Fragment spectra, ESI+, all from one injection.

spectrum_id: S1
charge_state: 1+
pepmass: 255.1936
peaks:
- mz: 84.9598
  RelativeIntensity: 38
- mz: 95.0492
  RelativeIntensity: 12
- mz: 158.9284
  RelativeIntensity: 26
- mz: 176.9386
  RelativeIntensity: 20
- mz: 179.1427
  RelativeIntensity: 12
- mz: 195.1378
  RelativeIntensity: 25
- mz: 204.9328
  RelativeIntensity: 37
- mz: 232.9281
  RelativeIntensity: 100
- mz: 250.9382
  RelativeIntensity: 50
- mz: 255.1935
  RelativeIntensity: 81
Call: Unknown. RT = 10.1 min

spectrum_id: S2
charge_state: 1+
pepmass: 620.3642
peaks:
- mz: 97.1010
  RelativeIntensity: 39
  label: "C7H13+"
- mz: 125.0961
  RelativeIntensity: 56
  label: "C8H13O+"
- mz: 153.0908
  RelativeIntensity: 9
  label: "C9H13O2+"
- mz: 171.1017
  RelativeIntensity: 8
  label: "C9H15O3+"
- mz: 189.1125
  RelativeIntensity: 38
  label: "C9H17O4+"
- mz: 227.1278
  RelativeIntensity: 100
  label: "C12H19O4+"
- mz: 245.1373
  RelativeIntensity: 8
  label: "C12H21O5+"
- mz: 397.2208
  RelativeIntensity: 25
  label: "C21H33O7+"
- mz: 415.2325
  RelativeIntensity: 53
  label: "C21H35O8+"
- mz: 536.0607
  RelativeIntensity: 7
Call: Best ion formula, uncertain: C30H54NO12+. RT = 10.1 min

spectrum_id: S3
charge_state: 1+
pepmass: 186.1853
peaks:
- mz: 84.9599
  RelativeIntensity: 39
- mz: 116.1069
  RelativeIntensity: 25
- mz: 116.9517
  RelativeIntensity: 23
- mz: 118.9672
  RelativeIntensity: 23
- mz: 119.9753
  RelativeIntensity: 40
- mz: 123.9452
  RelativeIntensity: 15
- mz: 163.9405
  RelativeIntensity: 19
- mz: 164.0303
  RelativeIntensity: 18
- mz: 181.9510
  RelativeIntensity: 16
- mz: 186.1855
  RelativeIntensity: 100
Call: Likely formula C11H23NO ([M+H]+, ion C11H24NO+). Some main peaks are unassigned, so the spectrum may be mixed. RT = 10.1 min

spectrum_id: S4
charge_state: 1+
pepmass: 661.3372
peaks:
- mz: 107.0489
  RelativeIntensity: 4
  label: "C7H7O+"
- mz: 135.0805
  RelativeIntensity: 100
  label: "C9H11O+"
- mz: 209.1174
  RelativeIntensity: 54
  label: "C12H17O3+"
- mz: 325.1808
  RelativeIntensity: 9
  label: "C21H25O3+"
- mz: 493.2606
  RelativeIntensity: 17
  label: "C30H37O6+ (loss of C9H12O3)"
Call: Tentatively CC(C)(c1ccc(OCC(O)CO)cc1)c1ccc(OCC(O)COc2ccc(C(C)(C)c3ccc(OCC(O)CO)cc3)cc2)cc1 (C39H48O9, [M+H]+). Class: Benzene and substituted derivatives. RT = 10.1 min.
Structure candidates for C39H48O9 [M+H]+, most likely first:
- CC(C)(c1ccc(OCC(O)CO)cc1)c1ccc(OCC(O)COc2ccc(C(C)(C)c3ccc(OCC(O)CO)cc3)cc2)cc1: 0.66
- COC(O)COc1ccc(C(C)(C)c2ccc(OCC(O)COc3ccc(C(C)(C)c4ccc(OCC(O)OC)cc4)cc3)cc2)cc1: 0.11
- none of these: 0.23

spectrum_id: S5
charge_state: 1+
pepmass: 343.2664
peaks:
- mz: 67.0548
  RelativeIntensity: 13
  label: "C5H7+"
- mz: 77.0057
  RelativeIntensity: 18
  label: "C2H5OS+"
- mz: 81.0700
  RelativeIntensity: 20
  label: "C6H9+"
- mz: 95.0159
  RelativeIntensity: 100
  label: "C2H7O2S+"
- mz: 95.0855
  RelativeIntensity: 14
  label: "C7H11+"
- mz: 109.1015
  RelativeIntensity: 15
  label: "C8H13+"
- mz: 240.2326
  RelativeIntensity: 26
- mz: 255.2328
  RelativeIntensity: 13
  label: "C16H31O2+ (loss of C4H8S)"
- mz: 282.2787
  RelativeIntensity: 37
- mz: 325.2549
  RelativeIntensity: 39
  label: "C20H37OS+ (loss of H2O)"
Call: Best ion formula, uncertain: C20H39O2S+. RT = 10.2 min.
Structure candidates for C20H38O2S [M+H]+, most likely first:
- CCCCCC=CCC=CCCCCCCCCS(=O)CCO (in silico): 0.16
- none of these: 0.84

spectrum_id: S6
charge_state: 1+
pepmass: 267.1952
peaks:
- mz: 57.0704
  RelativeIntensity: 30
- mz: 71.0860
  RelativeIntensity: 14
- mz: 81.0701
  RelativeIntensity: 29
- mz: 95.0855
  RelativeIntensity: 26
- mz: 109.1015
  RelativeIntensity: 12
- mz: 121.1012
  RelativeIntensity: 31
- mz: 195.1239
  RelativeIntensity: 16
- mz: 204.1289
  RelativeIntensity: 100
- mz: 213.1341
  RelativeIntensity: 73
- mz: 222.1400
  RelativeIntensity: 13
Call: Best ion formula, uncertain: C16H27O3+. Some main peaks are unassigned, so the spectrum may be mixed. RT = 10.2 min

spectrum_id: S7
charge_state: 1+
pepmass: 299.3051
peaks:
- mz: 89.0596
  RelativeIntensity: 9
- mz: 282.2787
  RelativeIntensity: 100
  label: "C18H36NO+ (loss of NH3)"
- mz: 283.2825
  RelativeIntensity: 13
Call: [M+H]+ of C18H38N2O; a weak lead is N-(2-aminoethyl)hexadecanamide, CCCCCCCCCCCCCCCC(=O)NCCN or something close to it. RT = 10.2 min.
Structure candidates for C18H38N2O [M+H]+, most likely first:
- N-(2-aminoethyl)hexadecanamide, CCCCCCCCCCCCCCCC(=O)NCCN: 0.58
- none of these: 0.42

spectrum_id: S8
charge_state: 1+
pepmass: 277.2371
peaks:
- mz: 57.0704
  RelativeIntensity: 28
  label: "C4H9+"
- mz: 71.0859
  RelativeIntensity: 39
  label: "C5H11+"
- mz: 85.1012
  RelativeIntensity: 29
  label: "C6H13+ (loss of C9H20O4)"
- mz: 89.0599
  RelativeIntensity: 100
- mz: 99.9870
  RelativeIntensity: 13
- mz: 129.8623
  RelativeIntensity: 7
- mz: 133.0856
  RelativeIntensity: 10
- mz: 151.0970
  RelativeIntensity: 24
  label: "C6H15O4+ (loss of C9H18)"
- mz: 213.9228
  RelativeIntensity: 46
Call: Tentatively 2-[2-(2-nonoxyethoxy)ethoxy]ethanol, CCCCCCCCCOCCOCCOCCO (C15H32O4, [M+H]+). Class: Organooxygen compounds. RT = 10.2 min.
Structure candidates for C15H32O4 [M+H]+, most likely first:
- 2-[2-(2-nonoxyethoxy)ethoxy]ethanol, CCCCCCCCCOCCOCCOCCO: 0.63
- none of these: 0.37

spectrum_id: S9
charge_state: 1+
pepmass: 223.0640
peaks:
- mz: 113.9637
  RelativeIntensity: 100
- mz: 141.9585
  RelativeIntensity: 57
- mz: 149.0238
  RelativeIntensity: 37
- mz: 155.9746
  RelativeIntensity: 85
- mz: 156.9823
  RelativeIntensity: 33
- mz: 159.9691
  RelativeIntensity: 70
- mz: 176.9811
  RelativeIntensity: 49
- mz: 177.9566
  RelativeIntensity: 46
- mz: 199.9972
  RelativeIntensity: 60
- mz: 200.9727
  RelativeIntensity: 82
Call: Unassigned. RT = 10.4 min

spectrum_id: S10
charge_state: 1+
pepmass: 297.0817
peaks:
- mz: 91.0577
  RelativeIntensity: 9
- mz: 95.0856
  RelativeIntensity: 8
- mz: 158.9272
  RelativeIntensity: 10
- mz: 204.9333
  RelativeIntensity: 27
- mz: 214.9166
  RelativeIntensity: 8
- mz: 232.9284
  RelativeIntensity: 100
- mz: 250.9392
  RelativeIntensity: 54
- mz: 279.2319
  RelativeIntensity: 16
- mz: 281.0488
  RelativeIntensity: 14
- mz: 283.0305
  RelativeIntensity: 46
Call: Reads as iron adduct ion (FeC10H25O4S+). RT = 10.4 min

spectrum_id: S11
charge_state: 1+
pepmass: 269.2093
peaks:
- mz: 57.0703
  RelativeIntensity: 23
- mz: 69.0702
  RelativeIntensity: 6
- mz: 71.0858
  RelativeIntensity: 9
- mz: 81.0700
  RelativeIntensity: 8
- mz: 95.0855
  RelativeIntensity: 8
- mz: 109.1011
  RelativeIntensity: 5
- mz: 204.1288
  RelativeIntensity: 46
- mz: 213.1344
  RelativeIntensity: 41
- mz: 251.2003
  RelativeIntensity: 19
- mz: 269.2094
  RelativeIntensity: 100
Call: No annotation. RT = 10.5 min

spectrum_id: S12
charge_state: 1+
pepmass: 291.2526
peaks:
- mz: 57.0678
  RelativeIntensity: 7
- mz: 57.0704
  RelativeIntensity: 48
  label: "C4H9+"
- mz: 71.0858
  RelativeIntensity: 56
  label: "C5H11+"
- mz: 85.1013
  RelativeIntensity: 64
  label: "C6H13+"
- mz: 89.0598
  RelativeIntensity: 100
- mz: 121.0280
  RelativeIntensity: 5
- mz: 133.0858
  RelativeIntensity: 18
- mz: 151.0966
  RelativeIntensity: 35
  label: "C6H15O4+ (loss of C10H20)"
- mz: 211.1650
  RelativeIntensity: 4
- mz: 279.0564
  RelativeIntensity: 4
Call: Likely 2-[2-(2-decoxyethoxy)ethoxy]ethanol, CCCCCCCCCCOCCOCCOCCO or a close isomer (C16H34O4, [M+H]+). Class: Organooxygen compounds. RT = 10.7 min.
Structure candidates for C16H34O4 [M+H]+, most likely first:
- 2-[2-(2-decoxyethoxy)ethoxy]ethanol, CCCCCCCCCCOCCOCCOCCO: 0.71
- none of these: 0.29

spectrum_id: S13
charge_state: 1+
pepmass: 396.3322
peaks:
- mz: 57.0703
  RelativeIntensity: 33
  label: "C4H9+"
- mz: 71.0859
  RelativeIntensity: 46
  label: "C5H11+"
- mz: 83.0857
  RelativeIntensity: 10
  label: "C6H11+"
- mz: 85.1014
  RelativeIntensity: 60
  label: "C6H13+"
- mz: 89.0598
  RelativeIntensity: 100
  label: "C4H9O2+"
- mz: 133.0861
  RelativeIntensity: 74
  label: "C6H13O3+"
- mz: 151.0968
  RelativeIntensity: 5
  label: "C6H15O4+"
- mz: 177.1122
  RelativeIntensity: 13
  label: "C8H17O4+"
- mz: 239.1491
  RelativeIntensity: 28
  label: "C10H23O6+ (loss of C10H23N)"
- mz: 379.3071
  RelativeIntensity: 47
  label: "C20H43O6+ (loss of NH3)"
Call: [M+NH4]+ of C20H42O6; a weak lead is 2-[2-[2-[2-(2-decoxyethoxy)ethoxy]ethoxy]ethoxy]ethanol, CCCCCCCCCCOCCOCCOCCOCCOCCO or something close to it. Class: Organooxygen compounds. RT = 10.8 min.
Structure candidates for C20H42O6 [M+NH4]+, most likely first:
- 2-[2-[2-[2-(2-decoxyethoxy)ethoxy]ethoxy]ethoxy]ethanol, CCCCCCCCCCOCCOCCOCCOCCOCCO: 0.52
- CCCCC(C)CCCCOCCOCCOCCOCCOCCO: 0.06
- CCCCCCC(C)CCOCCOCCOCCOCCOCCO: 0.05
- CC(C)CCCCCCCOCCOCCOCCOCCOCCO: 0.04
- CCCCCC(C)CCCOCCOCCOCCOCCOCCO: 0.04
- none of these: 0.29

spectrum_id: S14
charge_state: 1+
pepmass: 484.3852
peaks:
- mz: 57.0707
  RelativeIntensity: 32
  label: "C4H9+"
- mz: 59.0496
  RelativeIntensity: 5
  label: "C3H7O+"
- mz: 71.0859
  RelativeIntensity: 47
  label: "C5H11+"
- mz: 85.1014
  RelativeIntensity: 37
  label: "C6H13+"
- mz: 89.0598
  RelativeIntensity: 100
  label: "C4H9O2+"
- mz: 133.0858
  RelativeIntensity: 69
  label: "C6H13O3+"
- mz: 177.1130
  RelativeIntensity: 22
  label: "C8H17O4+"
- mz: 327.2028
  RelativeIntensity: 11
  label: "C14H31O8+ (loss of C10H23N)"
- mz: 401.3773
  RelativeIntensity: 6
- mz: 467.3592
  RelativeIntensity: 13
  label: "C24H51O8+ (loss of NH3)"
Call: [M+NH4]+ of C24H50O8; a weak lead is CCCCCCCCCCOCCOCCOCCOCCOCCOCCOCCO or something close to it. RT = 10.8 min.
Structure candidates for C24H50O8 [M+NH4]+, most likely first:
- CCCCCCCCCCOCCOCCOCCOCCOCCOCCOCCO: 0.39
- none of these: 0.61

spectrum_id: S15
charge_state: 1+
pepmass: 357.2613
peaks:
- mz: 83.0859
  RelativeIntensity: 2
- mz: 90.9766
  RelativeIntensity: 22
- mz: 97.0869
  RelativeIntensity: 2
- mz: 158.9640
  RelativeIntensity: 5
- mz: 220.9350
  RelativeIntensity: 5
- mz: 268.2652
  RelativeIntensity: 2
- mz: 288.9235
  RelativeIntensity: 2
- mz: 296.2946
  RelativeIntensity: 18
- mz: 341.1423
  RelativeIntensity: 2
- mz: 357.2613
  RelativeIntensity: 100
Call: Composition C18H38NaO5+; not identified further. This ion alone may not settle the call. RT = 10.8 min

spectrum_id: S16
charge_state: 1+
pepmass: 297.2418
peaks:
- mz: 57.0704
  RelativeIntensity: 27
  label: "C4H9+"
- mz: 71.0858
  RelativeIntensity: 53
  label: "C5H11+"
- mz: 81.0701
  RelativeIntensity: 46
  label: "C6H9+"
- mz: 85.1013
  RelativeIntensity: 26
  label: "C6H13+"
- mz: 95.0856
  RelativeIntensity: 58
  label: "C7H11+"
- mz: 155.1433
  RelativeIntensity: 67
  label: "C10H19O+ (loss of C8H14O2)"
- mz: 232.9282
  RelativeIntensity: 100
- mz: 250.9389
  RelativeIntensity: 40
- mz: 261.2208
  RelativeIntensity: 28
  label: "C18H29O+ (loss of 2 H2O)"
- mz: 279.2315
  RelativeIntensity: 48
  label: "C18H31O2+ (loss of H2O)"
Call: Composition C18H33O3+; not identified further. RT = 10.8 min

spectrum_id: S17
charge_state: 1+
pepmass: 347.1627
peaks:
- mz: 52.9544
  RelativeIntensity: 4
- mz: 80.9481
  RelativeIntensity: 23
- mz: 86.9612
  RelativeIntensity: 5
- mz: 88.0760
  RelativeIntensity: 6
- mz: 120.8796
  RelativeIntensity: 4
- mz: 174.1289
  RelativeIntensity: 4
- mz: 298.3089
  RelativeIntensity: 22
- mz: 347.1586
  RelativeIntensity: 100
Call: Unknown. RT = 10.8 min

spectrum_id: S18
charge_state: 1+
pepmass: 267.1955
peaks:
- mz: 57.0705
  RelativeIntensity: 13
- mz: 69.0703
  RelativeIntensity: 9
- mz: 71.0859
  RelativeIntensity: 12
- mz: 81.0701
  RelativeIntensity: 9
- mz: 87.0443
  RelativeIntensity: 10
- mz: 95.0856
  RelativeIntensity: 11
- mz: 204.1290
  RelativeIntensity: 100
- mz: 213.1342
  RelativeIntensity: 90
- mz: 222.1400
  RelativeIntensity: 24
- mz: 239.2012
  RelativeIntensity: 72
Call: Best ion formula, uncertain: C16H27O3+. This spectrum alone may not be enough to confirm it. Some main peaks are unassigned, so the spectrum may be mixed. RT = 10.9 min

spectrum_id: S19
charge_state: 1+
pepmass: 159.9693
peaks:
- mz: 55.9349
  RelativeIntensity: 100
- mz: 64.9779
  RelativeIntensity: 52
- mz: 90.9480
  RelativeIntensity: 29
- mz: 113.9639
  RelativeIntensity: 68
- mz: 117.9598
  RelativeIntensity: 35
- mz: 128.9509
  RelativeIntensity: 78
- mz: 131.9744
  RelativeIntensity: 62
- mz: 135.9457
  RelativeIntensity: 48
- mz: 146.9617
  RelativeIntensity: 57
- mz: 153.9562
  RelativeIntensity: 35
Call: Likely inorganic or metal-containing ion. RT = 11.0 min

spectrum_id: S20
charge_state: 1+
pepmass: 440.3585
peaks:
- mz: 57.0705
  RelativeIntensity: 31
  label: "C4H9+"
- mz: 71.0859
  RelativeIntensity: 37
  label: "C5H11+"
- mz: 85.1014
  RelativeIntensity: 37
  label: "C6H13+"
- mz: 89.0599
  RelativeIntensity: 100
  label: "C4H9O2+"
- mz: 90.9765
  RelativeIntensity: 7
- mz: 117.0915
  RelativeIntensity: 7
  label: "C6H13O2+"
- mz: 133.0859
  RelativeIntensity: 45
  label: "C6H13O3+"
- mz: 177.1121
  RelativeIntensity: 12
  label: "C8H17O4+"
- mz: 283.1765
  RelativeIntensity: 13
  label: "C12H27O7+ (loss of C10H23N)"
- mz: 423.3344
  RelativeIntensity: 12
  label: "C22H47O7+ (loss of NH3)"
Call: [M+NH4]+ of C22H46O7; a weak lead is CCCCCCCCCCOCCOCCOCCOCCOCCOCCO or something close to it. Class: Organooxygen compounds. RT = 11.0 min.
Structure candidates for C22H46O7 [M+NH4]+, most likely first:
- CCCCCCCCCCOCCOCCOCCOCCOCCOCCO: 0.62
- CC(C)CCCCCCCOCCOCCOCCOCCOCCOCCO: 0.06
- none of these: 0.32

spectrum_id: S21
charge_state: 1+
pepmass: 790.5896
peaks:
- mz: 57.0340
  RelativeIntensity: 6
  label: "C3H5O+"
- mz: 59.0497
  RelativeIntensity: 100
  label: "C3H7O+"
- mz: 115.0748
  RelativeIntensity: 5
  label: "C6H11O2+"
- mz: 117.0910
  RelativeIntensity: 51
  label: "C6H13O2+"
- mz: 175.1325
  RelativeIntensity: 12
  label: "C9H19O3+"
- mz: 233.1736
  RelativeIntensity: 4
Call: [M+NH4]+ of C39H80O14, probably CC(O)COC(C)COC(C)COC(C)COC(C)COC(C)COC(C)COC(C)COC(C)COC(C)COC(C)COC(C)COC(C)CO. Class: Organooxygen compounds. RT = 11.0 min.
Structure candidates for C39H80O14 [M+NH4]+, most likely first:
- CC(O)COC(C)COC(C)COC(C)COC(C)COC(C)COC(C)COC(C)COC(C)COC(C)COC(C)COC(C)COC(C)CO: 0.76
- none of these: 0.24

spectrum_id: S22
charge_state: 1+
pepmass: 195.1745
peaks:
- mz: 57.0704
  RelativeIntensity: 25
  label: "C4H9+ (loss of C9H14O)"
- mz: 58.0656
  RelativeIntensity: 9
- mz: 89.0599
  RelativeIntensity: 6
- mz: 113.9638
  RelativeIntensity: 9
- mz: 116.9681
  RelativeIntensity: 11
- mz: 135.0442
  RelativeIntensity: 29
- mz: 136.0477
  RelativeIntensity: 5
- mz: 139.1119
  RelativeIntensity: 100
  label: "C9H15O+ (loss of C4H8)"
- mz: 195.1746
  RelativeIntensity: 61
  label: "C13H23O+ (precursor)"
Call: Best ion formula, uncertain: C13H23O+. This spectrum alone may not be enough to confirm it. RT = 11.0 min

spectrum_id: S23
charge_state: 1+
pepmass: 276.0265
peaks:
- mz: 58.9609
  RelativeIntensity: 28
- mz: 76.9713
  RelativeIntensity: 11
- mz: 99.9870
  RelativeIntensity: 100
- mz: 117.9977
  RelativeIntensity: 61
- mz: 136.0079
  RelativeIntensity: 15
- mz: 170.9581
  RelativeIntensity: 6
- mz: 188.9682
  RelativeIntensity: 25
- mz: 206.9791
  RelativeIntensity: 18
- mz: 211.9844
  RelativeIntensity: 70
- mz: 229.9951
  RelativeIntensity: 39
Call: Likely inorganic or metal-containing ion. RT = 11.0 min

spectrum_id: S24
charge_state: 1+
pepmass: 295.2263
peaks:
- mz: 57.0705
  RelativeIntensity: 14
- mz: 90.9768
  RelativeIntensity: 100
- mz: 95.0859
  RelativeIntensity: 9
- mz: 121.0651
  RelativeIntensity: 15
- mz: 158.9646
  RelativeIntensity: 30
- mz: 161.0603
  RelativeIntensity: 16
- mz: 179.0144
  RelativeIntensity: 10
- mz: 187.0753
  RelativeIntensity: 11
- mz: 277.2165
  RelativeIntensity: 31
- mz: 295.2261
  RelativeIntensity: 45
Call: Likely formula C18H30O3 ([M+H]+, ion C18H31O3+). Some main peaks are unassigned, so the spectrum may be mixed. RT = 11.1 min

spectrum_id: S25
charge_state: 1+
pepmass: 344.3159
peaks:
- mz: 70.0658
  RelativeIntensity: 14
  label: "C4H8N+"
- mz: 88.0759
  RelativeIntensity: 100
  label: "C4H10NO+"
- mz: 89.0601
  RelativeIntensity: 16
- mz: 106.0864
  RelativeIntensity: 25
  label: "C4H12NO2+"
- mz: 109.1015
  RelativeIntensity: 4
  label: "C8H13+"
- mz: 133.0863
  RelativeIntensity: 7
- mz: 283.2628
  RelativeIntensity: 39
  label: "C18H35O2+ (loss of C2H7NO)"
- mz: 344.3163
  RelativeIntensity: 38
  label: "C20H42NO3+ (precursor)"
Call: [M+H]+ of C20H41NO3; a weak lead is N,N-bis(2-hydroxyethyl)hexadecanamide, CCCCCCCCCCCCCCCC(=O)N(CCO)CCO or something close to it. Class: Fatty Acyls. RT = 11.1 min.
Structure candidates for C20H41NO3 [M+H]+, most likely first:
- N,N-bis(2-hydroxyethyl)hexadecanamide, CCCCCCCCCCCCCCCC(=O)N(CCO)CCO: 0.64
- 2-(2-hydroxyethylamino)ethyl hexadecanoate, CCCCCCCCCCCCCCCC(=O)OCCNCCO (in silico): 0.04
- none of these: 0.32

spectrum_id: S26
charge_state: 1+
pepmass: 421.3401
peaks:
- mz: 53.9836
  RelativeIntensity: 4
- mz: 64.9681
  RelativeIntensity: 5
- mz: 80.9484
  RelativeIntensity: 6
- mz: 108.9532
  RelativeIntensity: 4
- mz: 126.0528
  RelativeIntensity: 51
  label: "C4H9NNaO2+"
- mz: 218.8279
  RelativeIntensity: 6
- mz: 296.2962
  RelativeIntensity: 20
  label: "C19H38NO+ (loss of C4H8NNaO2)"
- mz: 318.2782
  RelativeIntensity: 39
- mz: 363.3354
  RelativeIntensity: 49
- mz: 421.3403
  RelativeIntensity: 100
  label: "C23H46N2NaO3+ (precursor)"
Call: Likely pendecamaine, CCCCCCCCCCCCCCCC(=O)NCCC[N+](C)(C)CC(=O)[O-] or a close isomer (C23H46N2O3, [M+Na]+). RT = 11.1 min.
Structure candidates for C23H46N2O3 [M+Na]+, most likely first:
- pendecamaine, CCCCCCCCCCCCCCCC(=O)NCCC[N+](C)(C)CC(=O)[O-]: 0.77
- none of these: 0.23

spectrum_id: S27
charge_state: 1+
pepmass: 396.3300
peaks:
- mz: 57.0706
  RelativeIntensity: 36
  label: "C4H9+"
- mz: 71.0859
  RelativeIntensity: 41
  label: "C5H11+"
- mz: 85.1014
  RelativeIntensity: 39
  label: "C6H13+"
- mz: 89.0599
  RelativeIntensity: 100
  label: "C4H9O2+"
- mz: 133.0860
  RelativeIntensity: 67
  label: "C6H13O3+"
- mz: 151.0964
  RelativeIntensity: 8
  label: "C6H15O4+"
- mz: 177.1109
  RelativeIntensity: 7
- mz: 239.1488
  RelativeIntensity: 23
  label: "C10H23O6+ (loss of C10H23N)"
- mz: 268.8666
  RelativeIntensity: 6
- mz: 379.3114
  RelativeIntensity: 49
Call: [M+NH4]+ of C20H42O6; a weak lead is 2-[2-[2-[2-(2-decoxyethoxy)ethoxy]ethoxy]ethoxy]ethanol, CCCCCCCCCCOCCOCCOCCOCCOCCO or something close to it. Class: Organooxygen compounds. RT = 11.1 min.
Structure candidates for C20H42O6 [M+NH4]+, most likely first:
- 2-[2-[2-[2-(2-decoxyethoxy)ethoxy]ethoxy]ethoxy]ethanol, CCCCCCCCCCOCCOCCOCCOCCOCCO: 0.51
- CCCCC(C)CCCCOCCOCCOCCOCCOCCO: 0.06
- CCCCCCC(C)CCOCCOCCOCCOCCOCCO: 0.05
- CC(C)CCCCCCCOCCOCCOCCOCCOCCO: 0.04
- CCCCCC(C)CCCOCCOCCOCCOCCOCCO: 0.04
- none of these: 0.30

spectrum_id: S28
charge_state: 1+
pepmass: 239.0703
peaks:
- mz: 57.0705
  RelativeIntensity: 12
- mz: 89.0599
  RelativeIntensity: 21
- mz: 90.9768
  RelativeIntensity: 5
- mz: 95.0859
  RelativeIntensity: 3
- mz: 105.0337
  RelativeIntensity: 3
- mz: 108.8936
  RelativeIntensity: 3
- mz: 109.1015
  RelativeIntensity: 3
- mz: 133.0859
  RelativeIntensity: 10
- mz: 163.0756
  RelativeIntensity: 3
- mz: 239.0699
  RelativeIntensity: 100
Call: Best ion formula, uncertain: C15H11O3+. This spectrum alone may not be enough to confirm it. RT = 11.2 min

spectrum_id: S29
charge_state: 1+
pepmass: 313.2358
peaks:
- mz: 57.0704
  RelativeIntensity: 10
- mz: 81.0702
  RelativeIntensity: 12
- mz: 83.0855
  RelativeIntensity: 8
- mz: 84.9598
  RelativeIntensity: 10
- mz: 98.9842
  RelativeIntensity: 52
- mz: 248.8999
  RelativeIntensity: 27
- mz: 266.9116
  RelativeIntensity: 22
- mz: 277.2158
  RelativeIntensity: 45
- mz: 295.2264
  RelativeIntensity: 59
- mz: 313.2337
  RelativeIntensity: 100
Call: Neutral losses: H2O to 295.2264, 2 H2O to 277.2158. RT = 11.2 min

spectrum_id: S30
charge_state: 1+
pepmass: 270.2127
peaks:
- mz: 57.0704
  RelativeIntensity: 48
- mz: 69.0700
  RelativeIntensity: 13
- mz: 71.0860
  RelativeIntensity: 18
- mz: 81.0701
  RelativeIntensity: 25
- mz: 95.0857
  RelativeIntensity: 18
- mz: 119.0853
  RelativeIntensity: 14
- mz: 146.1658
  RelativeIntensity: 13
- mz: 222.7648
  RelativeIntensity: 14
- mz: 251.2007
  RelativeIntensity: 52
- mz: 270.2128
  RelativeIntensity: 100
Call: No annotation. RT = 11.3 min

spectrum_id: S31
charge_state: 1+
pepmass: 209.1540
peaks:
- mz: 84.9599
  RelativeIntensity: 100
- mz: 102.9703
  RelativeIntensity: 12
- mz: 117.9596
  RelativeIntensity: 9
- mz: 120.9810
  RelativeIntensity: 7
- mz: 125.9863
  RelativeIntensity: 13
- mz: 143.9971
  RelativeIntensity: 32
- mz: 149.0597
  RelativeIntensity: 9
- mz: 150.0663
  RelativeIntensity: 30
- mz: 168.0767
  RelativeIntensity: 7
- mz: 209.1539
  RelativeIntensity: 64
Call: Best ion formula, uncertain: C13H21O2+. This spectrum alone may not be enough to confirm it. Some main peaks are unassigned, so the spectrum may be mixed. RT = 11.4 min

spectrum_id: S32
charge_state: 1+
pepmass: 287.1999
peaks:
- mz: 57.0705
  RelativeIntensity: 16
  label: "C4H9+"
- mz: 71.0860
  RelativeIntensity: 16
  label: "C5H11+"
- mz: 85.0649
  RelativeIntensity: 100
  label: "C5H9O+"
- mz: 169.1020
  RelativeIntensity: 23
  label: "C13H13+ (loss of C6H14O2)"
- mz: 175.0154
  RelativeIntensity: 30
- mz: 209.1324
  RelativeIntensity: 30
  label: "C16H17+ (loss of C3H10O2)"
- mz: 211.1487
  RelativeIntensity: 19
  label: "C16H19+ (loss of C3H8O2)"
- mz: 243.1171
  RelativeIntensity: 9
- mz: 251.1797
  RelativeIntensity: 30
  label: "C19H23+ (loss of 2 H2O)"
- mz: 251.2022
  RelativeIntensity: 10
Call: Likely formula C19H26O2 ([M+H]+, ion C19H27O2+). RT = 11.4 min.
Structure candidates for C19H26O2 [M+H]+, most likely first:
- CC12CCC3C(=CC=C4CC(O)CCC43C)C1CCC2=O: 0.07
- 19-Nor-4-hydroxyabieta-8,11,13-trien-7-one, CC(C)c1ccc2c(c1)C(=O)CC1C(C)(O)CCCC21C: 0.04
- none of these: 0.89

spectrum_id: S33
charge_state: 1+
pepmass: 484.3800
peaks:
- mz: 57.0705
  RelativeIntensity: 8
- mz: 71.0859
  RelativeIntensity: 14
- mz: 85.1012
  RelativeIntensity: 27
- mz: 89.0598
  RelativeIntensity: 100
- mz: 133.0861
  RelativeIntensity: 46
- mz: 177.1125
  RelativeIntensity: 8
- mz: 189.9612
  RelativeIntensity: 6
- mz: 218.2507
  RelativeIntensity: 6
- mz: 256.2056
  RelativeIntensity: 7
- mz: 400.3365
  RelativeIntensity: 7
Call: No annotation. RT = 11.4 min

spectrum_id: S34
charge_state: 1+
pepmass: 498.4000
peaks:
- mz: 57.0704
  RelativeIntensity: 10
  label: "C4H9+"
- mz: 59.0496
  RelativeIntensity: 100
  label: "C3H7O+"
- mz: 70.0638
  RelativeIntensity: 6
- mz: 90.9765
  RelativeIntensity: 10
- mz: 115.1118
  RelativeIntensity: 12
  label: "C7H15O+"
- mz: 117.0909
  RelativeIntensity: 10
  label: "C6H13O2+"
- mz: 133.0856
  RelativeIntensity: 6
  label: "C6H13O3+"
- mz: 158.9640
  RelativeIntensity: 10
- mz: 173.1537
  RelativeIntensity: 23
  label: "C10H21O2+"
- mz: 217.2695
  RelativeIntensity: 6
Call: Likely formula C25H52O8 ([M+NH4]+, ion C25H56NO8+). Class: Organooxygen compounds. RT = 11.4 min

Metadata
MS platform: Q-Exactive plus
Study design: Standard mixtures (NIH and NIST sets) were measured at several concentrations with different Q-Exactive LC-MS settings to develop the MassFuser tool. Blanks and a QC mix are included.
Run type: blank
Study: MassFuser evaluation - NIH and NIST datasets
